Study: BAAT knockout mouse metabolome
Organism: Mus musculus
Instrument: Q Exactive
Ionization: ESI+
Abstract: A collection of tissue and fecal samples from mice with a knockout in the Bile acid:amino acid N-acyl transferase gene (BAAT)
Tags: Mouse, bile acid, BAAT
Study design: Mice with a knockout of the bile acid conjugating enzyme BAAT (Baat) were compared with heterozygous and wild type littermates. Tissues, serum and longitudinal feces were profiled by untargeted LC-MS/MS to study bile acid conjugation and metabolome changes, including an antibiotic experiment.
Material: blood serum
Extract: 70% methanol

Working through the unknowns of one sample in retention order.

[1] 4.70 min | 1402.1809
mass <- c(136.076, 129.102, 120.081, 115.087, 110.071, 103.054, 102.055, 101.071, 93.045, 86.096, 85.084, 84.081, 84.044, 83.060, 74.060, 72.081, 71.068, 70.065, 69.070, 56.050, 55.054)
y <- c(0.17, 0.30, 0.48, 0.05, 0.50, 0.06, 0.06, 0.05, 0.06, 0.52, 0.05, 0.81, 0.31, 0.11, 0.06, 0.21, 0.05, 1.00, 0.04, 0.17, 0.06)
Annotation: By mass alone: 110.071 C5H8N3+, 103.054 C8H7+, 102.055 C4H8NO2+, 93.045 C5H5N2+, 86.096 C5H12N+, 84.081 C5H10N+, 84.044 C4H6NO+, 83.060 C4H7N2+, 74.060 C3H8NO+, 72.081 C4H10N+, 70.065 C4H8N+, 56.050 C3H6N+, 55.054 C4H7+. No confident formula. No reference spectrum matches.

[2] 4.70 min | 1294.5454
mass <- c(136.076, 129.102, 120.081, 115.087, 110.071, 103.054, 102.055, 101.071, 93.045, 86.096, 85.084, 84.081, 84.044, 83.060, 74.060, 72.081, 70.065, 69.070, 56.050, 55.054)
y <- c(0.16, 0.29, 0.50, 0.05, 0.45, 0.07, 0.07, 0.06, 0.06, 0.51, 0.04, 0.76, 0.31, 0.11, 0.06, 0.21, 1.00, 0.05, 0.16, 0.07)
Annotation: By mass alone: 115.087 C5H11N2O+, 110.071 C5H8N3+, 103.054 C8H7+, 102.055 C4H8NO2+, 101.071 C4H9N2O+, 93.045 C5H5N2+, 86.096 C5H12N+, 84.081 C5H10N+, 84.044 C4H6NO+, 83.060 C4H7N2+, 74.060 C3H8NO+, 72.081 C4H10N+, 70.065 C4H8N+, 69.070 C5H9+, 56.050 C3H6N+, 55.054 C4H7+. No confident formula. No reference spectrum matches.

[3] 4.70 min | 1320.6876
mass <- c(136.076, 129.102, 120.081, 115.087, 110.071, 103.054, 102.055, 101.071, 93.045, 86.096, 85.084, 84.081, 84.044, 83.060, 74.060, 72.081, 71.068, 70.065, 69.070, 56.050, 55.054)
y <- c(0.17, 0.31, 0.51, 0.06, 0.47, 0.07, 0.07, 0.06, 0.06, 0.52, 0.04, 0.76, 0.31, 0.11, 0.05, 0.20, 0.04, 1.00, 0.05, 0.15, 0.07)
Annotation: By mass alone: 115.087 C5H11N2O+, 110.071 C5H8N3+, 103.054 C8H7+, 102.055 C4H8NO2+, 101.071 C4H9N2O+, 93.045 C5H5N2+, 86.096 C5H12N+, 84.081 C5H10N+, 84.044 C4H6NO+, 83.060 C4H7N2+, 72.081 C4H10N+, 70.065 C4H8N+, 56.050 C3H6N+, 55.054 C4H7+. No confident formula. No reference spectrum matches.

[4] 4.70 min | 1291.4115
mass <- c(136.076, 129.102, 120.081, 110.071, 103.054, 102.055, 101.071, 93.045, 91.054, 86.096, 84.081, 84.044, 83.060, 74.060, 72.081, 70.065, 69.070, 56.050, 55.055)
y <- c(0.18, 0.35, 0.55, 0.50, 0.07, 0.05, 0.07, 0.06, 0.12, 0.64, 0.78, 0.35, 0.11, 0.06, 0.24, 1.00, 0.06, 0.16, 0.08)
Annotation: By mass alone: 110.071 C5H8N3+, 103.054 C8H7+, 101.071 C4H9N2O+, 93.045 C5H5N2+, 91.054 C7H7+, 86.096 C5H12N+, 84.081 C5H10N+, 84.044 C4H6NO+, 83.060 C4H7N2+, 74.060 C3H8NO+, 72.081 C4H10N+, 70.065 C4H8N+, 69.070 C5H9+, 56.050 C3H6N+, 55.055 C4H7+. No confident formula. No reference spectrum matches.

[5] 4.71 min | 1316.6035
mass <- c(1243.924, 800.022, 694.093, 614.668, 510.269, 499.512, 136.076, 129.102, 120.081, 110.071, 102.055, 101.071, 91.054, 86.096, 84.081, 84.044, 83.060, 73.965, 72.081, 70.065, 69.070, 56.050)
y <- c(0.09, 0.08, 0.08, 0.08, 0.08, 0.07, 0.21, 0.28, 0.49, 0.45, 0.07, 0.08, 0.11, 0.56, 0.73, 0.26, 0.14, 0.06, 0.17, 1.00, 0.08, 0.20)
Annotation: By mass alone: 110.071 C5H8N3+, 102.055 C4H8NO2+, 101.071 C4H9N2O+, 91.054 C7H7+, 86.096 C5H12N+, 84.081 C5H10N+, 84.044 C4H6NO+, 83.060 C4H7N2+, 72.081 C4H10N+, 70.065 C4H8N+, 69.070 C5H9+, 56.050 C3H6N+. No confident formula. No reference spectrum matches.

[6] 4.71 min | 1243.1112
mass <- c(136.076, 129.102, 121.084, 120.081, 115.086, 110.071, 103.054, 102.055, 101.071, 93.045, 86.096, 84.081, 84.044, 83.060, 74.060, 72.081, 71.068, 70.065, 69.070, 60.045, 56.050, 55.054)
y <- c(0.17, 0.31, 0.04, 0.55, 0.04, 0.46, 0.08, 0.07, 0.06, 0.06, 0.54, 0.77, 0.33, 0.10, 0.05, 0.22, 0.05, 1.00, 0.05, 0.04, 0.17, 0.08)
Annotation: By mass alone: 110.071 C5H8N3+, 103.054 C8H7+, 102.055 C4H8NO2+, 101.071 C4H9N2O+, 93.045 C5H5N2+, 86.096 C5H12N+, 84.081 C5H10N+, 84.044 C4H6NO+, 83.060 C4H7N2+, 72.081 C4H10N+, 70.065 C4H8N+, 56.050 C3H6N+, 55.054 C4H7+. No confident formula. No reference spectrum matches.

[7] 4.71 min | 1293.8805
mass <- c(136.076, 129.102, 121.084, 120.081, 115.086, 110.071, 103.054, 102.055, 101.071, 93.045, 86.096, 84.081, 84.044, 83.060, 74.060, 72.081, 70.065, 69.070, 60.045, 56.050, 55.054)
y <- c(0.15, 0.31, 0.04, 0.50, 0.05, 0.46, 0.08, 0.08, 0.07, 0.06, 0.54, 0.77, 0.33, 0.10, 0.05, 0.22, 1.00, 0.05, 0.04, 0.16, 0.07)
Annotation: By mass alone: 115.086 C5H11N2O+, 110.071 C5H8N3+, 103.054 C8H7+, 102.055 C4H8NO2+, 101.071 C4H9N2O+, 93.045 C5H5N2+, 86.096 C5H12N+, 84.081 C5H10N+, 84.044 C4H6NO+, 83.060 C4H7N2+, 74.060 C3H8NO+, 72.081 C4H10N+, 70.065 C4H8N+, 69.070 C5H9+, 56.050 C3H6N+, 55.054 C4H7+. No confident formula. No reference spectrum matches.

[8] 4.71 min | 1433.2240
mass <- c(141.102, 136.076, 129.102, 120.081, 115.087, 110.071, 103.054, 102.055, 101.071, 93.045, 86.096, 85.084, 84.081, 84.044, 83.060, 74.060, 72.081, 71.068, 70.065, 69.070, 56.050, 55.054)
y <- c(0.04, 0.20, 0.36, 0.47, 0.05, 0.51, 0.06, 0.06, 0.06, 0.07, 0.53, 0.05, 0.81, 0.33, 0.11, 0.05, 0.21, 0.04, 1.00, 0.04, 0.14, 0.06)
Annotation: By mass alone: 115.087 C5H11N2O+, 110.071 C5H8N3+, 103.054 C8H7+, 102.055 C4H8NO2+, 101.071 C4H9N2O+, 93.045 C5H5N2+, 86.096 C5H12N+, 84.081 C5H10N+, 84.044 C4H6NO+, 83.060 C4H7N2+, 74.060 C3H8NO+, 72.081 C4H10N+, 70.065 C4H8N+, 56.050 C3H6N+, 55.054 C4H7+. No confident formula. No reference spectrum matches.

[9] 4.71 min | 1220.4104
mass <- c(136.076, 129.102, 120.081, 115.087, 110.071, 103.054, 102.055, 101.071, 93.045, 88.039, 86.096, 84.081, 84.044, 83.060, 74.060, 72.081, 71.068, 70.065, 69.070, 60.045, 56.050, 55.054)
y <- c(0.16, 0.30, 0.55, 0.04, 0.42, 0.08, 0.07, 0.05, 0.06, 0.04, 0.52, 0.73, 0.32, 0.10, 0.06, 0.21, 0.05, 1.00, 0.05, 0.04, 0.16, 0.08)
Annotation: By mass alone: 110.071 C5H8N3+, 103.054 C8H7+, 102.055 C4H8NO2+, 101.071 C4H9N2O+, 93.045 C5H5N2+, 86.096 C5H12N+, 84.081 C5H10N+, 84.044 C4H6NO+, 83.060 C4H7N2+, 74.060 C3H8NO+, 72.081 C4H10N+, 70.065 C4H8N+, 69.070 C5H9+, 56.050 C3H6N+, 55.054 C4H7+. No confident formula. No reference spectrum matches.

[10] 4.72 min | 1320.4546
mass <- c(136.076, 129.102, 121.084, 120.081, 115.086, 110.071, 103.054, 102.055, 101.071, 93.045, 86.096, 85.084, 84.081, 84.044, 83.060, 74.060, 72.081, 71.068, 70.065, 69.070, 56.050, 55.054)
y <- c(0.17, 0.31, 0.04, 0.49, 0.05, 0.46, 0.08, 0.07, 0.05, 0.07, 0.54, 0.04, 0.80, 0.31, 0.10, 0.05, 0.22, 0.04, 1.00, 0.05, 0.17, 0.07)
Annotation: By mass alone: 110.071 C5H8N3+, 103.054 C8H7+, 102.055 C4H8NO2+, 101.071 C4H9N2O+, 93.045 C5H5N2+, 86.096 C5H12N+, 84.081 C5H10N+, 84.044 C4H6NO+, 83.060 C4H7N2+, 72.081 C4H10N+, 70.065 C4H8N+, 56.050 C3H6N+, 55.054 C4H7+. No confident formula. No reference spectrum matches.

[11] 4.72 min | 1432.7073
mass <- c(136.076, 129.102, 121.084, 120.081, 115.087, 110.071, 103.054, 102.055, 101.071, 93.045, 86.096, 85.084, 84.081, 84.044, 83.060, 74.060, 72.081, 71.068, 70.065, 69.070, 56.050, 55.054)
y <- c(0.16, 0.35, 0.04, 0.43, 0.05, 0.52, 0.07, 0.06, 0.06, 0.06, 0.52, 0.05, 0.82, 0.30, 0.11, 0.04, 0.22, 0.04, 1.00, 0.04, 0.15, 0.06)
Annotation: By mass alone: 110.071 C5H8N3+, 103.054 C8H7+, 102.055 C4H8NO2+, 101.071 C4H9N2O+, 93.045 C5H5N2+, 86.096 C5H12N+, 84.081 C5H10N+, 84.044 C4H6NO+, 83.060 C4H7N2+, 72.081 C4H10N+, 70.065 C4H8N+, 56.050 C3H6N+, 55.054 C4H7+. No confident formula. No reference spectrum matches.

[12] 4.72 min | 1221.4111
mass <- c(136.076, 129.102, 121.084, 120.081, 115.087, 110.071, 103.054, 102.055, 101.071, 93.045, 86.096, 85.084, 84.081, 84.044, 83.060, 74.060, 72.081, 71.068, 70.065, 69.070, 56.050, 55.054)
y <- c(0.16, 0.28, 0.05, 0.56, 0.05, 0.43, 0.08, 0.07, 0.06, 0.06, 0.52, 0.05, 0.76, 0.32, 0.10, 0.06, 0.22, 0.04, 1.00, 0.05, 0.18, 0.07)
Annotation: By mass alone: 110.071 C5H8N3+, 103.054 C8H7+, 102.055 C4H8NO2+, 101.071 C4H9N2O+, 93.045 C5H5N2+, 86.096 C5H12N+, 84.081 C5H10N+, 84.044 C4H6NO+, 83.060 C4H7N2+, 74.060 C3H8NO+, 72.081 C4H10N+, 70.065 C4H8N+, 56.050 C3H6N+, 55.054 C4H7+. No confident formula. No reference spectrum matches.

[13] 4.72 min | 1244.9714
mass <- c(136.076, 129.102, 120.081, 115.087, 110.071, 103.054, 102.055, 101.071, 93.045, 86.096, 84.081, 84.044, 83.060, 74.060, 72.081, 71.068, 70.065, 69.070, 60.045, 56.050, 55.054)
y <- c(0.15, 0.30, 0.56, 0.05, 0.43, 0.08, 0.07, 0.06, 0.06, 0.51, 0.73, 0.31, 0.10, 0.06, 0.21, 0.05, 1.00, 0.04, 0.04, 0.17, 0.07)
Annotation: By mass alone: 110.071 C5H8N3+, 103.054 C8H7+, 102.055 C4H8NO2+, 101.071 C4H9N2O+, 93.045 C5H5N2+, 86.096 C5H12N+, 84.081 C5H10N+, 84.044 C4H6NO+, 83.060 C4H7N2+, 74.060 C3H8NO+, 72.081 C4H10N+, 70.065 C4H8N+, 56.050 C3H6N+, 55.054 C4H7+. No confident formula. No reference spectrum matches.

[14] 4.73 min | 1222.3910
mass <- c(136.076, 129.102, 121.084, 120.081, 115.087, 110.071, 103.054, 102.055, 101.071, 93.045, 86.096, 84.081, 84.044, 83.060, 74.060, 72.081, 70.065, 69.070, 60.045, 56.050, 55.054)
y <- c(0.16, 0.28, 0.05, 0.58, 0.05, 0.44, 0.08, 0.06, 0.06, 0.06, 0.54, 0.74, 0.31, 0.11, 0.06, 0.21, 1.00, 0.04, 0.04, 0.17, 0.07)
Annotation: By mass alone: 110.071 C5H8N3+, 103.054 C8H7+, 102.055 C4H8NO2+, 101.071 C4H9N2O+, 93.045 C5H5N2+, 86.096 C5H12N+, 84.081 C5H10N+, 84.044 C4H6NO+, 83.060 C4H7N2+, 74.060 C3H8NO+, 72.081 C4H10N+, 70.065 C4H8N+, 56.050 C3H6N+, 55.054 C4H7+. No confident formula. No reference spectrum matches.

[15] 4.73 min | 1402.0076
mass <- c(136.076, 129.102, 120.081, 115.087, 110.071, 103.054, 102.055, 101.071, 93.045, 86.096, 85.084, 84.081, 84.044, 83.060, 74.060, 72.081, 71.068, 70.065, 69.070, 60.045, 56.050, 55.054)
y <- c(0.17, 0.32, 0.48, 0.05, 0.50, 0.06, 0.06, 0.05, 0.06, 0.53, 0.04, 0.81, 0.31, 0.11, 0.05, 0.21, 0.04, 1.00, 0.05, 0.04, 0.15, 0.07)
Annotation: By mass alone: 110.071 C5H8N3+, 103.054 C8H7+, 102.055 C4H8NO2+, 101.071 C4H9N2O+, 93.045 C5H5N2+, 86.096 C5H12N+, 84.081 C5H10N+, 84.044 C4H6NO+, 83.060 C4H7N2+, 72.081 C4H10N+, 70.065 C4H8N+, 56.050 C3H6N+, 55.054 C4H7+. No confident formula. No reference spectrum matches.

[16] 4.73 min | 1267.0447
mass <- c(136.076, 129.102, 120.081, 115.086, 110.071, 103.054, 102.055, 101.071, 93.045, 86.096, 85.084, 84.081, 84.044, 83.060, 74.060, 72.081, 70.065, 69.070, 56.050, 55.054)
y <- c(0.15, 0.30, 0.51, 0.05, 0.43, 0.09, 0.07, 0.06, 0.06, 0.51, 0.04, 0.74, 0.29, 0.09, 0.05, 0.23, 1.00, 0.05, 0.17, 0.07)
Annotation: By mass alone: 110.071 C5H8N3+, 103.054 C8H7+, 102.055 C4H8NO2+, 101.071 C4H9N2O+, 93.045 C5H5N2+, 86.096 C5H12N+, 84.081 C5H10N+, 84.044 C4H6NO+, 83.060 C4H7N2+, 74.060 C3H8NO+, 72.081 C4H10N+, 70.065 C4H8N+, 56.050 C3H6N+, 55.054 C4H7+. No confident formula. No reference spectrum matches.

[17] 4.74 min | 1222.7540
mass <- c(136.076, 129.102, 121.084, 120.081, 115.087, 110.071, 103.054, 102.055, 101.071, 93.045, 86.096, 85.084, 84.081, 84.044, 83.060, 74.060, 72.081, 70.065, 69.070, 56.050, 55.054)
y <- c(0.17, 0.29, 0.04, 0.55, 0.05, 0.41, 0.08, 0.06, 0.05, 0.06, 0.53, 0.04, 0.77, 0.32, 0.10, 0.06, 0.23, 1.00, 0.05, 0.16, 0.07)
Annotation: By mass alone: 110.071 C5H8N3+, 103.054 C8H7+, 102.055 C4H8NO2+, 101.071 C4H9N2O+, 93.045 C5H5N2+, 86.096 C5H12N+, 84.081 C5H10N+, 84.044 C4H6NO+, 83.060 C4H7N2+, 74.060 C3H8NO+, 72.081 C4H10N+, 70.065 C4H8N+, 69.070 C5H9+, 56.050 C3H6N+, 55.054 C4H7+. No confident formula. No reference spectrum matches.

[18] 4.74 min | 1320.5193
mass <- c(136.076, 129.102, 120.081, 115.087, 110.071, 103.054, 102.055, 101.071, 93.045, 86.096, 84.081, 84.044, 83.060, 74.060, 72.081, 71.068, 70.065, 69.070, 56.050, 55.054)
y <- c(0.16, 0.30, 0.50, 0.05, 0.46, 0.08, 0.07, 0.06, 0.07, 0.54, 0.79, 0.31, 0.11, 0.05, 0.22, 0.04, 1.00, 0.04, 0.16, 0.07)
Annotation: By mass alone: 110.071 C5H8N3+, 103.054 C8H7+, 102.055 C4H8NO2+, 101.071 C4H9N2O+, 93.045 C5H5N2+, 86.096 C5H12N+, 84.081 C5H10N+, 84.044 C4H6NO+, 83.060 C4H7N2+, 72.081 C4H10N+, 70.065 C4H8N+, 56.050 C3H6N+, 55.054 C4H7+. No confident formula. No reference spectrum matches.

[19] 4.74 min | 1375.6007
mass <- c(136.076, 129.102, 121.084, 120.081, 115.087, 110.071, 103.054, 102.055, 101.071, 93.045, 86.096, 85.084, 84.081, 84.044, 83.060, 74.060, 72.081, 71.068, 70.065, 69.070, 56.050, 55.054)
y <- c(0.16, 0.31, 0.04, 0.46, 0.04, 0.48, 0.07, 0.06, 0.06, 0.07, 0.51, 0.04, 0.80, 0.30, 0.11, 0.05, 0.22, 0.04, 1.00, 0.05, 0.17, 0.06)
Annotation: By mass alone: 110.071 C5H8N3+, 103.054 C8H7+, 102.055 C4H8NO2+, 101.071 C4H9N2O+, 93.045 C5H5N2+, 86.096 C5H12N+, 84.081 C5H10N+, 84.044 C4H6NO+, 83.060 C4H7N2+, 72.081 C4H10N+, 70.065 C4H8N+, 56.050 C3H6N+, 55.054 C4H7+. No confident formula. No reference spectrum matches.

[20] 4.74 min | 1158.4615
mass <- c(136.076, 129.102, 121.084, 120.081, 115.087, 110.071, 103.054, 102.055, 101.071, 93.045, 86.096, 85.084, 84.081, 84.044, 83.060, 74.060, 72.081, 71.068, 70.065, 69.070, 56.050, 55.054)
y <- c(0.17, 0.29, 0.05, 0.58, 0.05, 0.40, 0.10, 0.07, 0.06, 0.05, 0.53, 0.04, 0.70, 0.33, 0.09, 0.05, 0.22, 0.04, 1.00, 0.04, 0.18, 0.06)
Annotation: By mass alone: 110.071 C5H8N3+, 103.054 C8H7+, 102.055 C4H8NO2+, 101.071 C4H9N2O+, 93.045 C5H5N2+, 86.096 C5H12N+, 84.081 C5H10N+, 84.044 C4H6NO+, 83.060 C4H7N2+, 74.060 C3H8NO+, 72.081 C4H10N+, 70.065 C4H8N+, 56.050 C3H6N+, 55.054 C4H7+. No confident formula. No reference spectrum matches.

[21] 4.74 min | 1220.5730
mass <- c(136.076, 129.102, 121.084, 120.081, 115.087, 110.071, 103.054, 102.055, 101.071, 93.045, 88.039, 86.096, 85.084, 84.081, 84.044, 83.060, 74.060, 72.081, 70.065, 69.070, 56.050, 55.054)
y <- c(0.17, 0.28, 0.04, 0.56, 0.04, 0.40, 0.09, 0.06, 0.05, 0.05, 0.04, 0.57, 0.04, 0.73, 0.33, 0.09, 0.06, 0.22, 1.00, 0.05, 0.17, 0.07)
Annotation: By mass alone: 110.071 C5H8N3+, 103.054 C8H7+, 102.055 C4H8NO2+, 101.071 C4H9N2O+, 93.045 C5H5N2+, 86.096 C5H12N+, 84.081 C5H10N+, 84.044 C4H6NO+, 83.060 C4H7N2+, 74.060 C3H8NO+, 72.081 C4H10N+, 70.065 C4H8N+, 56.050 C3H6N+, 55.054 C4H7+. No confident formula. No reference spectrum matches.

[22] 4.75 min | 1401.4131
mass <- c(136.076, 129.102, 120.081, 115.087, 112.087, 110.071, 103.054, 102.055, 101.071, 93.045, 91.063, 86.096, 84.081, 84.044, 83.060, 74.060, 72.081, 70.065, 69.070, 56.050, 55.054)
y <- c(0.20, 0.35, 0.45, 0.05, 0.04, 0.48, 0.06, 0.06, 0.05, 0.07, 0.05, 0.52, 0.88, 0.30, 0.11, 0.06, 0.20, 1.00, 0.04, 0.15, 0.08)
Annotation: By mass alone: 115.087 C5H11N2O+, 110.071 C5H8N3+, 103.054 C8H7+, 102.055 C4H8NO2+, 93.045 C5H5N2+, 86.096 C5H12N+, 84.081 C5H10N+, 84.044 C4H6NO+, 83.060 C4H7N2+, 74.060 C3H8NO+, 72.081 C4H10N+, 70.065 C4H8N+, 56.050 C3H6N+, 55.054 C4H7+. No confident formula. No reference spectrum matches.
